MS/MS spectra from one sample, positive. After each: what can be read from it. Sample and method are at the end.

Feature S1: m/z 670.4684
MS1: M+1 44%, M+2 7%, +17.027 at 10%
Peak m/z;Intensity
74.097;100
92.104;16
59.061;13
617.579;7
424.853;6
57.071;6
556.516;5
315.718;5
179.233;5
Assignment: By mass alone: 74.097 C4H12N+, 59.061 C2H7N2+, 57.071 C4H9+. No formula scored well. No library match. RT 142 s. CE 30.

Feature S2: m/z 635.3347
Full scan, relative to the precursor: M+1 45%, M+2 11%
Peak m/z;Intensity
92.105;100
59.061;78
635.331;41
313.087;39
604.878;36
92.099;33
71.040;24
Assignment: Best ion formula, uncertain: C36H52KO7+. Another ion of the same compound would help confirm this. Much of the strong signal is not assigned to this ion. RT 142 s. CE 30.

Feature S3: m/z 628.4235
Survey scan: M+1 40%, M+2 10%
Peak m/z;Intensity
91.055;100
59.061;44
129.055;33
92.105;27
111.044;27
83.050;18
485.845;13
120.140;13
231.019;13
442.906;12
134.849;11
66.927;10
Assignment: By mass alone: 91.055 C7H7+, 83.050 C5H7O+, 59.061 C2H7N2+. No formula scored well. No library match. RT 142 s. CE 30.

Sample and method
Organism: Homo sapiens
Acquired on: Thermo Q Exactive Orbitrap
This injection: material: melanoma cells; method: positive ion mode, C18 reversed phase; extract: methanol; strain: A375; chromatography: Reversed phase; Phenomenex Kinetex C18 (30 x 2.1mm,1.7 um)
Study: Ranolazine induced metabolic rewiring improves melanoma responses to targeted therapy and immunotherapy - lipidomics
